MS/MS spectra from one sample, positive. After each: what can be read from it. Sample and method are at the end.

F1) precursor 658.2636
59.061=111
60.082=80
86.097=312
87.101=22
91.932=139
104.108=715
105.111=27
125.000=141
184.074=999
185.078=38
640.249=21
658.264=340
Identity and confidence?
Small ions: 104.108 C5H14NO+, 86.097 C5H12N+, 60.082 C3H10N+, 59.061 C2H7N2+. It comes off at 179 s.

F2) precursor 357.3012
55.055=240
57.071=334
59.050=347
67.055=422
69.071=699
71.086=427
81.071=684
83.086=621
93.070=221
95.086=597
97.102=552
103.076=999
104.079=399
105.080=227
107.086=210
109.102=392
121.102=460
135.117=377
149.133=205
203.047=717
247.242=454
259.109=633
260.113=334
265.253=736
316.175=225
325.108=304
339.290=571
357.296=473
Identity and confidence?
Ion C21H41O4+, likely [M+H]+ of C21H40O4; structure open. Class: Glycerolipids. It comes off at 180 s.
Annotated peaks: 55.055: C4H7+; 57.071: C4H9+; 59.050: C3H7O+; 67.055: C5H7+; 69.071: C5H9+; 71.086: C5H11+; 81.071: C6H9+; 83.086: C6H11+; 93.070: C7H9+; 95.086: C7H11+; 97.102: C7H13+; 103.076: C5H11O2+; 107.086: C8H11+; 109.102: C8H13+; 121.102: C9H13+; 135.117: C10H15+; 149.133: C11H17+; 247.242: C18H31+; 265.253: C18H33O+; 339.290: C21H39O3+

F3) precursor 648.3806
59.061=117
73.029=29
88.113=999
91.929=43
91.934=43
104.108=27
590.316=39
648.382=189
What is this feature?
Small ions: 88.113 C5H14N+, 59.061 C2H7N2+. It comes off at 180 s.

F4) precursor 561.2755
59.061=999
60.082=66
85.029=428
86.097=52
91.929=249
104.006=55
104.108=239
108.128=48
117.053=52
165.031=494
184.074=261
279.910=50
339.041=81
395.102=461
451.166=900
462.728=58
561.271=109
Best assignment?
Small ions: 104.108 C5H14NO+, 86.097 C5H12N+, 85.029 C4H5O2+, 60.082 C3H10N+, 59.061 C2H7N2+. It comes off at 180 s.

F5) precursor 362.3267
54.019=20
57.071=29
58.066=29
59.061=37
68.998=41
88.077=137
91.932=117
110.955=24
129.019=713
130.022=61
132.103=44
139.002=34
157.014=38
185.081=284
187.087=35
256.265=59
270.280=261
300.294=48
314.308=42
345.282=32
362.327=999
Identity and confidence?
Composition C20H44NO4+; not identified further. It comes off at 181 s.

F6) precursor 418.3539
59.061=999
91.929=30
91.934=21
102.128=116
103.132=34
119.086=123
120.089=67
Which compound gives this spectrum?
Small ions: 119.086 C9H11+, 102.128 C6H16N+, 59.061 C2H7N2+. Candidate ion formulas, none certain: C24H44N5O+ (score 0.20, explains 69%). It comes off at 181 s.

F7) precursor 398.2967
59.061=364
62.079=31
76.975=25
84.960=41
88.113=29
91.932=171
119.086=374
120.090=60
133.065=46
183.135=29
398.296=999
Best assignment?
Small ions: 119.086 C9H11+, 88.113 C5H14N+, 59.061 C2H7N2+. It comes off at 182 s.

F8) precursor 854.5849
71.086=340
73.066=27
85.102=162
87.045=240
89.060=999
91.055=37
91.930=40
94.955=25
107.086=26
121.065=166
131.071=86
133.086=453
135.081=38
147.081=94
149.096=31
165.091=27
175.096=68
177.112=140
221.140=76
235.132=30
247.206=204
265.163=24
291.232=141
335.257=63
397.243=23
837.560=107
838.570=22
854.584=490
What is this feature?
Tentatively CCCCCCCCCc1ccc(OCCOCCOCCOCCOCCOCCOCCOCCOCCOCCOCCOCCOCCOCCO)cc1 or a related isomer (C43H80O15, [M+NH4]+). It comes off at 184 s.
Annotated peaks: 71.086: C5H11+; 85.102: C6H13+; 87.045: C4H7O2+; 89.060: C4H9O2+; 121.065: C8H9O+; 131.071: C6H11O3+; 133.086: C6H13O3+; 147.081: C10H11O+; 175.096: C8H15O4+; 177.112: C8H17O4+; 221.140: C10H21O5+; 247.206: C17H27O+; 291.232: C19H31O2+; 335.257: C21H35O3+; 837.560: C43H81O15+; 854.584: C43H84NO15+ (precursor)
Possible structures for C43H80O15 [M+NH4]+ (probability): CCCCCCCCCc1ccc(OCCOCCOCCOCCOCCOCCOCCOCCOCCOCCOCCOCCOCCOCCO)cc1 0.33; CCC(C)CCC(CC)c1ccc(OCCOCCOCCOCCOCCOCCOCCOCCOCCOCCOCCOCCOCCOCCO)cc1 0.06; CCCCCCC(C)(C)c1ccc(OCCOCCOCCOCCOCCOCCOCCOCCOCCOCCOCCOCCOCCOCCO)cc1 0.04; other 0.57

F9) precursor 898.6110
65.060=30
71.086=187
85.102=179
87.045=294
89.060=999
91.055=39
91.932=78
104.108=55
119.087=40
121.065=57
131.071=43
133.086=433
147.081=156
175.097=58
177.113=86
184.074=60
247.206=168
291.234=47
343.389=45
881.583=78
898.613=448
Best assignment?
Tentatively CCCCCCCCCc1ccc(OCCOCCOCCOCCOCCOCCOCCOCCOCCOCCOCCOCCOCCOCCOCCO)cc1 or a related isomer (C45H84O16, [M+NH4]+). Class: Phenol ethers. It comes off at 184 s.
Annotated peaks: 71.086: C5H11+; 85.102: C6H13+; 87.045: C4H7O2+; 89.060: C4H9O2+; 119.087: C9H11+; 121.065: C8H9O+; 131.071: C6H11O3+; 133.086: C6H13O3+; 147.081: C10H11O+; 175.097: C8H15O4+; 177.113: C8H17O4+; 247.206: C17H27O+; 291.234: C19H31O2+; 881.583: C45H85O16+; 898.613: C45H88NO16+ (precursor)
Possible structures for C45H84O16 [M+NH4]+ (probability): CCCCCCCCCc1ccc(OCCOCCOCCOCCOCCOCCOCCOCCOCCOCCOCCOCCOCCOCCOCCO)cc1 0.38; CCCCCCCCCc1ccccc1OCCOCCOCCOCCOCCOCCOCCOCCOCCOCCOCCOCCOCCOCCOCCO 0.06; CCC(C)CCC(CC)c1ccc(OCCOCCOCCOCCOCCOCCOCCOCCOCCOCCOCCOCCOCCOCCOCCO)cc1 0.04; CCCCCCC(C)(C)c1ccc(OCCOCCOCCOCCOCCOCCOCCOCCOCCOCCOCCOCCOCCOCCOCCO)cc1 0.04; CCCCCC(C)(CC)c1ccc(OCCOCCOCCOCCOCCOCCOCCOCCOCCOCCOCCOCCOCCOCCOCCO)cc1 0.03; other 0.45

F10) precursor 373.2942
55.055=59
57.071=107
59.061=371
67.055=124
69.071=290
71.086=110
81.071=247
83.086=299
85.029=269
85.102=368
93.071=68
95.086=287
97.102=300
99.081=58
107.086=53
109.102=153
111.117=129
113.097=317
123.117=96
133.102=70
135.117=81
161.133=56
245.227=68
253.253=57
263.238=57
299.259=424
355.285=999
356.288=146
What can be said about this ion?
Tentatively the lipid MG 18:1;O (C21H40O5, [M+H]+). It comes off at 185 s.
Annotated peaks: 55.055: C4H7+; 57.071: C4H9+; 67.055: C5H7+; 69.071: C5H9+; 71.086: C5H11+; 81.071: C6H9+; 83.086: C6H11+; 85.029: C4H5O2+; 85.102: C6H13+; 93.071: C7H9+; 95.086: C7H11+; 97.102: C7H13+; 99.081: C6H11O+; 107.086: C8H11+; 109.102: C8H13+; 111.117: C8H15+; 113.097: C7H13O+; 123.117: C9H15+; 133.102: C10H13+; 135.117: C10H15+; 161.133: C12H17+; 245.227: C18H29+; 253.253: C17H33O+; 263.238: C18H31O+; 299.259: C18H35O3+; 355.285: C21H39O4+

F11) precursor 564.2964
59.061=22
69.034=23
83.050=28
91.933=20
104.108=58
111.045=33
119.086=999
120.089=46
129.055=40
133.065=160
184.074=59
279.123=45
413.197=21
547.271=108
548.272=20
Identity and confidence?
Ion formula probably C33H42NO7+. It comes off at 185 s.
Annotated peaks: 119.086: C9H11+; 129.055: C6H9O3+; 133.065: C9H9O+; 279.123: C15H19O5+; 547.271: C33H39O7+

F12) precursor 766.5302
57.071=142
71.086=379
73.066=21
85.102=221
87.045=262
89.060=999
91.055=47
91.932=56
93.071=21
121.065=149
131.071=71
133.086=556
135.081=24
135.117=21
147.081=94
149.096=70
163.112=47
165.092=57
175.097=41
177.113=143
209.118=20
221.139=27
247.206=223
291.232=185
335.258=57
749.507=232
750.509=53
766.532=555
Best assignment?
Tentatively CCCCCCCCCc1ccc(OCCOCCOCCOCCOCCOCCOCCOCCOCCOCCOCCOCCO)cc1 or a related isomer (C39H72O13, [M+NH4]+). It comes off at 186 s.
Annotated peaks: 57.071: C4H9+; 71.086: C5H11+; 85.102: C6H13+; 87.045: C4H7O2+; 89.060: C4H9O2+; 91.055: C7H7+; 121.065: C8H9O+; 131.071: C6H11O3+; 133.086: C6H13O3+; 147.081: C10H11O+; 149.096: C10H13O+; 163.112: C11H15O+; 165.092: C10H13O2+; 175.097: C8H15O4+; 177.113: C8H17O4+; 247.206: C17H27O+; 291.232: C19H31O2+; 335.258: C21H35O3+; 749.507: C39H73O13+; 766.532: C39H76NO13+ (precursor)
Possible structures for C39H72O13 [M+NH4]+ (probability): CCCCCCCCCc1ccc(OCCOCCOCCOCCOCCOCCOCCOCCOCCOCCOCCOCCO)cc1 0.33; CCCCCCC(C)(C)c1ccc(OCCOCCOCCOCCOCCOCCOCCOCCOCCOCCOCCOCCO)cc1 0.04; other 0.63

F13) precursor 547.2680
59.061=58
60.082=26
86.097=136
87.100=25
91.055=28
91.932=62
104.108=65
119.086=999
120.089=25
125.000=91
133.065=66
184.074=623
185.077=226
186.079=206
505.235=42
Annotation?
Small ions: 119.086 C9H11+, 104.108 C5H14NO+, 86.097 C5H12N+, 59.061 C2H7N2+. It comes off at 187 s.

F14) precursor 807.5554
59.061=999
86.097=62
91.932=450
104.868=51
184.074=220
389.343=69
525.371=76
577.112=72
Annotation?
Small ions: 86.097 C5H12N+, 59.061 C2H7N2+. It comes off at 187 s.

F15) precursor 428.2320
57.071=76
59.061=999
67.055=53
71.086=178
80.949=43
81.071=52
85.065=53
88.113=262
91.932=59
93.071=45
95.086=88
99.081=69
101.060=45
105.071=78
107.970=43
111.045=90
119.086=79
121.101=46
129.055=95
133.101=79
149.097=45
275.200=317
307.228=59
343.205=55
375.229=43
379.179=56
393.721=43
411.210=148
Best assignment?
Precursor loses NH3 to 411.210. Small ions: 119.086 C9H11+, 105.071 C8H9+, 95.086 C7H11+, 88.113 C5H14N+, 81.071 C6H9+, 71.086 C5H11+, 67.055 C5H7+, 59.061 C2H7N2+, 57.071 C4H9+. Candidate ion formulas, none certain: C27H30N3O2+ (score 0.31, explains 89%). It comes off at 188 s.

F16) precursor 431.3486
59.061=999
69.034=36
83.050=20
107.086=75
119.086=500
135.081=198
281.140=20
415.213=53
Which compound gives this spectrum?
Candidate ion formulas, none certain: C23H47N2O5+ (score 0.78, explains 84%). Top candidate: [M+H]+ of C23H46N2O5. If C23H47N2O5+: fragment formulas: 135.081 C9H11O+, 119.086 C9H11+, 107.086 C8H11+, 59.061 C2H7N2+. It comes off at 189 s.

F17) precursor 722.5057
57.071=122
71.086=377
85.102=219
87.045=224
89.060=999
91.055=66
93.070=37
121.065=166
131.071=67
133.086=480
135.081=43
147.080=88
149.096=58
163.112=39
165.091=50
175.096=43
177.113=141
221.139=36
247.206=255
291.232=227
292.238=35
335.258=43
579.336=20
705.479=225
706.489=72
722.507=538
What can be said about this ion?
Tentatively CCCCCCCCCc1ccc(OCCOCCOCCOCCOCCOCCOCCOCCOCCOCCOCCO)cc1 or a related isomer (C37H68O12, [M+NH4]+). Class: Phenol ethers. It comes off at 189 s.
Annotated peaks: 57.071: C4H9+; 71.086: C5H11+; 85.102: C6H13+; 87.045: C4H7O2+; 89.060: C4H9O2+; 91.055: C7H7+; 121.065: C8H9O+; 131.071: C6H11O3+; 133.086: C6H13O3+; 135.081: C9H11O+; 147.080: C10H11O+; 149.096: C10H13O+; 165.091: C10H13O2+; 175.096: C8H15O4+; 177.113: C8H17O4+; 247.206: C17H27O+; 291.232: C19H31O2+; 335.258: C21H35O3+; 705.479: C37H69O12+; 722.507: C37H72NO12+ (precursor)
Possible structures for C37H68O12 [M+NH4]+ (probability): CCCCCCCCCc1ccc(OCCOCCOCCOCCOCCOCCOCCOCCOCCOCCOCCO)cc1 0.37; CCCCCCC(C)(C)c1ccc(OCCOCCOCCOCCOCCOCCOCCOCCOCCOCCOCCO)cc1 0.11; CCC(C)CCC(CC)c1ccc(OCCOCCOCCOCCOCCOCCOCCOCCOCCOCCOCCO)cc1 0.06; other 0.46

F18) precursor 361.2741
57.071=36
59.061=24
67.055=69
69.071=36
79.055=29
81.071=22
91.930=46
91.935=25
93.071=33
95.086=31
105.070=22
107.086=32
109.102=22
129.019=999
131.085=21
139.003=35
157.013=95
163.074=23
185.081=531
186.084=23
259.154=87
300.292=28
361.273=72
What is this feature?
Composition C23H37O3+; not identified further. A better scan would help confirm this. Much of the strong signal is not assigned to this ion. It comes off at 190 s.

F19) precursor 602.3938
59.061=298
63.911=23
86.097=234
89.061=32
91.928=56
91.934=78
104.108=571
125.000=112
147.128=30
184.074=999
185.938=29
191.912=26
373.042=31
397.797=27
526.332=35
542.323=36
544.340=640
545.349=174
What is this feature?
Small ions: 104.108 C5H14NO+, 86.097 C5H12N+, 59.061 C2H7N2+. It comes off at 191 s.

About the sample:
Source: Homo sapiens
Instrument: Q-Exactive
Preparation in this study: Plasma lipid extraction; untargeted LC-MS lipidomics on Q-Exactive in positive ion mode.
Material: plasma
Clinical group: early-stage lung cancer
Method: positive mode LC-MS, Q-Exactive
Data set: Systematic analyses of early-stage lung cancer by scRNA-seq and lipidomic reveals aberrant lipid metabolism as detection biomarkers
